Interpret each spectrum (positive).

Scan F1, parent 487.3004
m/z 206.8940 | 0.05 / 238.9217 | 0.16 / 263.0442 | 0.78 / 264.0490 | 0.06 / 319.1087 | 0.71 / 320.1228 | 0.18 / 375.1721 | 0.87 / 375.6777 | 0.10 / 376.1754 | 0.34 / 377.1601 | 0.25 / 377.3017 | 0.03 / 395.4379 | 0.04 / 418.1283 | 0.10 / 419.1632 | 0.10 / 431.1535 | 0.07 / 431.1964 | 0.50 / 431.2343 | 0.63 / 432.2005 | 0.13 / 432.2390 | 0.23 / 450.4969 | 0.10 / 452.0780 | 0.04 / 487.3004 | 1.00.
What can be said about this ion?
Likely formula C29H43O4P ([M+H]+, ion C29H44O4P+). Likely class: Organic phosphoric acids and derivatives. A better scan would help confirm this. (p = 0.78). It comes off at 6.9 min.
Assigned peaks: m/z 263.0442 C13H12O4P+; m/z 319.1087 C17H20O4P+; m/z 375.1721 C21H28O4P+; m/z 431.2343 C25H36O4P+; m/z 487.3004 C29H44O4P+ precursor
Chance of each structure for C29H43O4P [M+H]+: CC(C)(C)c1cc2c(c(C(C)(C)C)c1)OP(=O)(O)Oc1c(cc(C(C)(C)C)cc1C(C)(C)C)C2: 0.40; something else: 0.60

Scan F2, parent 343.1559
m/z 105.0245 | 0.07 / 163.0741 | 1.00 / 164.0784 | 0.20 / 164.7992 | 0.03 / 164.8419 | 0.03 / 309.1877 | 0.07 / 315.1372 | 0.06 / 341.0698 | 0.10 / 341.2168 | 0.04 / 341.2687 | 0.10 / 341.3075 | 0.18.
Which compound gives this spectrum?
[M+H]+ of C20H22O5; a weak lead is Di(propylene glycol) dibenzoate, CC(COCC(C)OC(=O)c1ccccc1)OC(=O)c1ccccc1 or something close to it. A better scan would help confirm this. (p = 0.69). It comes off at 7.8 min.
Assigned peaks: m/z 163.0741 C10H11O2+
Chance of each structure for C20H22O5 [M+H]+: Di(propylene glycol) dibenzoate, CC(COCC(C)OC(=O)c1ccccc1)OC(=O)c1ccccc1: 0.42; 2-(2-benzoyloxypropoxy)propyl benzoate, CC(COC(=O)c1ccccc1)OCC(C)OC(=O)c1ccccc1: 0.03; something else: 0.55

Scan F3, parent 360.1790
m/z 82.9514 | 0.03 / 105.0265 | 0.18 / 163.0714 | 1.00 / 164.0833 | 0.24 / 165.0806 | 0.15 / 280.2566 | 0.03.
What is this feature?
Ion formula C20H26NO5+; adduct and structure open. A better scan would help confirm this. Some main peaks are unassigned, so the spectrum may be mixed. It comes off at 7.4 min.

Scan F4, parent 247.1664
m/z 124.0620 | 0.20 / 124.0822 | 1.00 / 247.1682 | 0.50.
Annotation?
Ion formula C12H19N6+; adduct and structure open. A better scan would help confirm this. It comes off at 7.5 min.

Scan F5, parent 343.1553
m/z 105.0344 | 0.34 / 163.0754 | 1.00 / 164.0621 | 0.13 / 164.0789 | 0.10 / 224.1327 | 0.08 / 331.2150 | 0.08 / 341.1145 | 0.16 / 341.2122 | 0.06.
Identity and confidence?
[M+H]+ of C20H22O5; a weak lead is Di(propylene glycol) dibenzoate, CC(COCC(C)OC(=O)c1ccccc1)OC(=O)c1ccccc1 or something close to it. A better scan would help confirm this. (p = 0.68). It comes off at 7.7 min.
Assigned peaks: m/z 105.0344 C7H5O+; m/z 163.0754 C10H11O2+
Chance of each structure for C20H22O5 [M+H]+: Di(propylene glycol) dibenzoate, CC(COCC(C)OC(=O)c1ccccc1)OC(=O)c1ccccc1: 0.35; 2-(2-benzoyloxypropoxy)propyl benzoate, CC(COC(=O)c1ccccc1)OCC(C)OC(=O)c1ccccc1: 0.06; 3-(3-benzoyloxypropoxy)propyl benzoate, O=C(OCCCOCCCOC(=O)c1ccccc1)c1ccccc1: 0.04; something else: 0.55

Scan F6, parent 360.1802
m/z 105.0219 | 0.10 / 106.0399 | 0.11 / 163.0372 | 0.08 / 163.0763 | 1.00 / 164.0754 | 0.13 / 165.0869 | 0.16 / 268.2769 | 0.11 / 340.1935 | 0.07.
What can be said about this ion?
[M+NH4]+ of C20H22O5; probably Di(propylene glycol) dibenzoate, CC(COCC(C)OC(=O)c1ccccc1)OC(=O)c1ccccc1 or a near isomer. Likely class: Benzene and substituted derivatives. A better scan would help confirm this. (p = 0.79). It comes off at 7.3 min.
Assigned peaks: m/z 163.0763 C10H11O2+
Chance of each structure for C20H22O5 [M+NH4]+: Di(propylene glycol) dibenzoate, CC(COCC(C)OC(=O)c1ccccc1)OC(=O)c1ccccc1: 0.46; 2-(2-benzoyloxypropoxy)propyl benzoate, CC(COC(=O)c1ccccc1)OCC(C)OC(=O)c1ccccc1: 0.19; 2-(1-benzoyloxypropan-2-yloxy)propyl benzoate, CC(COC(=O)c1ccccc1)OC(C)COC(=O)c1ccccc1: 0.09; 3-(3-benzoyloxypropoxy)propyl benzoate, O=C(OCCCOCCCOC(=O)c1ccccc1)c1ccccc1: 0.08; something else: 0.18

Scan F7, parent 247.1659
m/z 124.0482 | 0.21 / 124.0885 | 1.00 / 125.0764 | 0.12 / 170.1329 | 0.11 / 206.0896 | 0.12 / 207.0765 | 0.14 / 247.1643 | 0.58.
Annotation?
Tentative composition C12H19N6+. A better scan would help confirm this. (p = 0.86). It comes off at 6.9 min.
Assigned peaks: m/z 124.0885 C6H10N3+; m/z 247.1643 C12H19N6+ precursor

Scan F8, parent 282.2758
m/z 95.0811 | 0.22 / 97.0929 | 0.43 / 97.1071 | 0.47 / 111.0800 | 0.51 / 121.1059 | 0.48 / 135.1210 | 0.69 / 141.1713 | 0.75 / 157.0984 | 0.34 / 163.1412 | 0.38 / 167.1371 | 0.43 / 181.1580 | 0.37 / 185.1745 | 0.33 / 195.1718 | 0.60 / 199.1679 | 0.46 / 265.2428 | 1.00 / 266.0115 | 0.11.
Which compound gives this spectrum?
Tentative composition C18H36NO+. A better scan would help confirm this. Some main peaks are unassigned, so the spectrum may be mixed. It comes off at 7.2 min.

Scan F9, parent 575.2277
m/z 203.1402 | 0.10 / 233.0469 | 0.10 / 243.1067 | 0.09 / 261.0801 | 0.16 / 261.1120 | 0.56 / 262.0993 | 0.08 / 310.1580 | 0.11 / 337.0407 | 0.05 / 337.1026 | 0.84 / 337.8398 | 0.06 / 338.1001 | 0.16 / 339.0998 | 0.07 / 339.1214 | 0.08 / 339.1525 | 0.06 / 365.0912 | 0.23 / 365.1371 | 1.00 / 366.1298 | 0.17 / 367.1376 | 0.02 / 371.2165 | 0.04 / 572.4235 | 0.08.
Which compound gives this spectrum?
Likely formula C31H36O9 ([M+Na]+, ion C31H36NaO9+). A better scan would help confirm this. (p = 0.74). It comes off at 7.2 min.
Assigned peaks: m/z 203.1402 C12H20NaO+; m/z 233.0469 C12H9O5+; m/z 243.1067 C8H19O8+; m/z 337.1026 C18H18NaO5+; m/z 339.0998 C21H16NaO3+

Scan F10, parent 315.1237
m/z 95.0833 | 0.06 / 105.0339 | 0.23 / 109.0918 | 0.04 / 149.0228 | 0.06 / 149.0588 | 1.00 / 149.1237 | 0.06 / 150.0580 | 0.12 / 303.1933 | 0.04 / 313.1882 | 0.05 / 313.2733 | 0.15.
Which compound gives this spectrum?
Likely Diethylene glycol dibenzoate, O=C(OCCOCCOC(=O)c1ccccc1)c1ccccc1 (C18H18O5, [M+H]+). A better scan would help confirm this. (p = 0.75). It comes off at 7.2 min.
Assigned peaks: m/z 105.0339 C7H5O+ benzoyl; m/z 149.0228 C8H5O3+; m/z 149.0588 C9H9O2+
Chance of each structure for C18H18O5 [M+H]+: Diethylene glycol dibenzoate, O=C(OCCOCCOC(=O)c1ccccc1)c1ccccc1: 0.75; something else: 0.25

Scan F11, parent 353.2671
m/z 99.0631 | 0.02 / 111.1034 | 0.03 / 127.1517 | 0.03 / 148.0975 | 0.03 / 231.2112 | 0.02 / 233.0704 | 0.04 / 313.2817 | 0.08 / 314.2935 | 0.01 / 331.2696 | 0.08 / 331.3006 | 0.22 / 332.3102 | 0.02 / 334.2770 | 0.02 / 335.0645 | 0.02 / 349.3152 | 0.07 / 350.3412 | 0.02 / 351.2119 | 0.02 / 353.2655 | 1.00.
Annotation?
Tentative composition C19H38NaO4+. Another ion of the same compound would help confirm this. It comes off at 7.1 min.

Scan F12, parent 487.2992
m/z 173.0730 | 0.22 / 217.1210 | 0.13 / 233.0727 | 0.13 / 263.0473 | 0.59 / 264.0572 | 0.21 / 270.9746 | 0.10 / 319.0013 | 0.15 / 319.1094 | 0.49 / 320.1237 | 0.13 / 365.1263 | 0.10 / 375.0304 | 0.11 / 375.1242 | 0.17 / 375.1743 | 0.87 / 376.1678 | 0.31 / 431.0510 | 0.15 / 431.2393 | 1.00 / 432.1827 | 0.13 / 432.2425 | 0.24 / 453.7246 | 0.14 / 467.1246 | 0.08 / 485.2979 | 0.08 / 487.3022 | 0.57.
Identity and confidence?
Tentatively CC(C)(C)c1cc2c(c(C(C)(C)C)c1)OP(=O)(O)Oc1c(cc(C(C)(C)C)cc1C(C)(C)C)C2 (C29H43O4P, [M+H]+). Likely class: Organic phosphoric acids and derivatives. A better scan would help confirm this. (p = 0.51). It comes off at 6.8 min.
Assigned peaks: m/z 319.1094 C17H20O4P+; m/z 375.1743 C21H28O4P+; m/z 431.2393 C25H36O4P+
Chance of each structure for C29H43O4P [M+H]+: CC(C)(C)c1cc2c(c(C(C)(C)C)c1)OP(=O)(O)Oc1c(cc(C(C)(C)C)cc1C(C)(C)C)C2: 0.51; COP1(=O)Oc2c(cc(C(C)(C)C)cc2C(C)(C)C)-c2cc(C(C)(C)C)cc(C(C)(C)C)c2O1: 0.03; CC(C)(C)c1cc(C(C)(C)C)c2cc1Cc1cc(c(C(C)(C)C)cc1C(C)(C)C)OP(=O)(O)O2: 0.03; something else: 0.43

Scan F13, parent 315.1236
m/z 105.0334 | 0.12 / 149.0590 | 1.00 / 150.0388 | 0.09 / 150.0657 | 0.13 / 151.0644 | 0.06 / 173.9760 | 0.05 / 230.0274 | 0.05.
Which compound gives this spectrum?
Likely Diethylene glycol dibenzoate, O=C(OCCOCCOC(=O)c1ccccc1)c1ccccc1 (C18H18O5, [M+H]+). (p = 0.88). It comes off at 7.5 min.
Assigned peaks: m/z 105.0334 C7H5O+ benzoyl; m/z 149.0590 C9H9O2+
Chance of each structure for C18H18O5 [M+H]+: Diethylene glycol dibenzoate, O=C(OCCOCCOC(=O)c1ccccc1)c1ccccc1: 0.88; something else: 0.12

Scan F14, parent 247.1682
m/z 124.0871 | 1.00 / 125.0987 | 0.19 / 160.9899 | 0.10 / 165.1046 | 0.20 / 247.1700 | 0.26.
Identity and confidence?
Tentative composition C12H19N6+. A better scan would help confirm this. (p = 0.86). It comes off at 7.0 min.
Assigned peaks: m/z 124.0871 C6H10N3+

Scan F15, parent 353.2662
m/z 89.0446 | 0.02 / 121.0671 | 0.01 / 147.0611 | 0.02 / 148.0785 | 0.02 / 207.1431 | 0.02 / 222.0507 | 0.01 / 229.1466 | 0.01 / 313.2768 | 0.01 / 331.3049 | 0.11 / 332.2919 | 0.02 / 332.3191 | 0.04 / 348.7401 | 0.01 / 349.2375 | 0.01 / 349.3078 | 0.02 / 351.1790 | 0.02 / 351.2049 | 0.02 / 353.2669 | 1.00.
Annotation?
Ion formula C19H38NaO4+; adduct and structure open. Another ion of the same compound would help confirm this. It comes off at 7.2 min.

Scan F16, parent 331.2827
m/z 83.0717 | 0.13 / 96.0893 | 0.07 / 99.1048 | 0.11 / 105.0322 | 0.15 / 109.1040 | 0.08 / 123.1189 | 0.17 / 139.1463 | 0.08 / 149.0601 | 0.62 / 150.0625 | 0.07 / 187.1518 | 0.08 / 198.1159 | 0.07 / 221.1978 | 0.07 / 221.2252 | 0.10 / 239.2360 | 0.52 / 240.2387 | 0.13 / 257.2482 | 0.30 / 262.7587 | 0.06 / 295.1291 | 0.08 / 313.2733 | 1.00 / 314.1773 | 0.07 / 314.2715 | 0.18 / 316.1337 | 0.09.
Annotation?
Likely the lipid MG 16:0 (C19H38O4, [M+H]+). A better scan would help confirm this. (p = 0.75). It comes off at 7.2 min.
Assigned peaks: m/z 221.2252 C16H29+; m/z 239.2360 C16H31O+; m/z 257.2482 C16H33O2+; m/z 313.2733 C19H37O3+

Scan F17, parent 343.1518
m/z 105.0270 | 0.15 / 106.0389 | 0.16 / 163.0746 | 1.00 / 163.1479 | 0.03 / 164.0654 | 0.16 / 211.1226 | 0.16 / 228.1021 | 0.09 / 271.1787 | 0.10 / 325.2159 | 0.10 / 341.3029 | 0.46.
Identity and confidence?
Ion formula C20H23O5+; adduct and structure open. A better scan would help confirm this. It comes off at 7.8 min.

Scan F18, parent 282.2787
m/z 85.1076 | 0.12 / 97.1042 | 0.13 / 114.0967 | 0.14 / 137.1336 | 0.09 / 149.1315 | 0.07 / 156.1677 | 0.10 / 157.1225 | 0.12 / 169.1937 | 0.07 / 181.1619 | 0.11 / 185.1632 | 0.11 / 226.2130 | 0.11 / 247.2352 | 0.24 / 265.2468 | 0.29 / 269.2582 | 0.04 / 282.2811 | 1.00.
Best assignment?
Ion formula C18H36NO+; adduct and structure open. A better scan would help confirm this. It comes off at 7.2 min.

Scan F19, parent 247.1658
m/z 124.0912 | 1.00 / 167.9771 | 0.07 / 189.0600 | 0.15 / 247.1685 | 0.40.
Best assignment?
Ion formula C12H19N6+; adduct and structure open. A better scan would help confirm this. Some main peaks are unassigned, so the spectrum may be mixed. It comes off at 7.6 min.

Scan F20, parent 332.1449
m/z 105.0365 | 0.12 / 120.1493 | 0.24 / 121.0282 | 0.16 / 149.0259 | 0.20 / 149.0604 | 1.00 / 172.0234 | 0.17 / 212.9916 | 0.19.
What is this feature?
Ion formula C18H22NO5+; adduct and structure open. A better scan would help confirm this. (p = 0.94). It comes off at 6.6 min.
Assigned peaks: m/z 121.0282 C7H5O2+; m/z 149.0604 C9H9O2+; m/z 172.0234 C6H6NO5+

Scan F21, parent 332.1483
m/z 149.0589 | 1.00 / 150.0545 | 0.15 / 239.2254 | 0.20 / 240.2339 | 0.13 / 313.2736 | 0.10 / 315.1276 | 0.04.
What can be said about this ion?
Tentative composition C18H22NO5+. (p = 0.87). It comes off at 7.3 min.
Assigned peaks: m/z 149.0589 C9H9O2+; m/z 150.0545 C8H8NO2+

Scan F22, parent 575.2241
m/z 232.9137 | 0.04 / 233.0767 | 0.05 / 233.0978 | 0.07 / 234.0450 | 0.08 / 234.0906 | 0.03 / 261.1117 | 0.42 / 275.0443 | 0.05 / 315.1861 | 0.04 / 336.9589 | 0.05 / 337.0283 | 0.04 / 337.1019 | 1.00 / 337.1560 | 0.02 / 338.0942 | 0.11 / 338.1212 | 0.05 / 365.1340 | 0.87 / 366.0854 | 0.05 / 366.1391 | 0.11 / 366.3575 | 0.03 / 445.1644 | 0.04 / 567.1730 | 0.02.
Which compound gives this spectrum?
Likely formula C31H36O9 ([M+Na]+, ion C31H36NaO9+). (p = 0.77). It comes off at 6.7 min.
Assigned peaks: m/z 233.0767 C11H14NaO4+; m/z 337.1019 C18H18NaO5+; m/z 365.1340 C20H22NaO5+

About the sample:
MS platform: maXis
Method: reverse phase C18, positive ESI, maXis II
Run type: blank
Dataset: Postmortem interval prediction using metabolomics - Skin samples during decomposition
